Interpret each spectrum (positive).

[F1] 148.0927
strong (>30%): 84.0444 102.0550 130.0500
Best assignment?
Not annotated. Elutes at 3.6 min.

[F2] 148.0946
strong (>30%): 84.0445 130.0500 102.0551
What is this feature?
By mass alone: 102.0551 C4H8NO2+. Elutes at 3.7 min.

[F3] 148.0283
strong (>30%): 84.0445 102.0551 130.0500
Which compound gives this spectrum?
By mass alone: 102.0551 C4H8NO2+, 84.0445 C4H6NO+. Elutes at 3.7 min.

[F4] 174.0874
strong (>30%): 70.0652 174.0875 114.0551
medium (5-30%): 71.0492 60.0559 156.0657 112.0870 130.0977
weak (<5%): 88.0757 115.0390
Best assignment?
[M+H]+ of C6H11N3O3, probably 2-oxoarginine, N=C(N)NCCCC(=O)C(=O)O. Class: Carboxylic acids and derivatives. (p = 0.70). Elutes at 3.7 min.
Peak formulas, by exact mass: 174.0875 = C6H12N3O3+ precursor | 130.0977 = C5H12N3O+ (CO2 lost) | 115.0390 = C5H7O3+ (*CCCC(=O)C(=O)O) | 114.0551 = C5H8NO2+ (CH4N2O lost) | 112.0870 = C5H10N3+ (CH2O3 lost) | 88.0757 = C4H10NO+ (C2H2N2O2 lost) | 71.0492 = C4H7O+ | 70.0652 = C4H8N+
Chance of each structure for C6H11N3O3 [M+H]+: 2-oxoarginine, N=C(N)NCCCC(=O)C(=O)O (70%) | none of these (30%)

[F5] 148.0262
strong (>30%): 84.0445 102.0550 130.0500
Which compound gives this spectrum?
By mass alone: 84.0445 C4H6NO+. Elutes at 3.6 min.

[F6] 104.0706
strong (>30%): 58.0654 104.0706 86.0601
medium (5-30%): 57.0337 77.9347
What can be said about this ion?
[M+H]+ of C4H9NO2; a weak lead is 3-aminoisobutanoic acid, CC(CN)C(=O)O or something close to it. (p = 0.58). Elutes at 3.6 min.
Peak formulas, by exact mass: 104.0706 = C4H10NO2+ precursor | 86.0601 = C4H8NO+ (H2O lost) | 58.0654 = C3H8N+ (CH2O2 lost) | 57.0337 = C3H5O+ (CH5NO lost)
Chance of each structure for C4H9NO2 [M+H]+: 3-aminoisobutanoic acid, CC(CN)C(=O)O (35%) | none of these (65%)

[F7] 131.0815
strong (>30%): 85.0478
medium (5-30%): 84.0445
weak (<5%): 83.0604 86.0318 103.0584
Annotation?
Tentative composition C5H11N2O2+. Some main peaks are unassigned, so the spectrum may be mixed. Elutes at 3.9 min.

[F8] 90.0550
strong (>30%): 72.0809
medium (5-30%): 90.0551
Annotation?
Tentative composition C3H8NO2+. Some main peaks are unassigned, so the spectrum may be mixed. Elutes at 3.7 min.

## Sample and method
Organism or sample type: Komagataella phaffii
MS platform: Q Exactive HF
Method: ZIC-pHILIC positive DDA, NCE 10
Data set: Komagataella phaffii metabolites Zic-pHILIC
Keywords: yeast, HILIC, metabolites
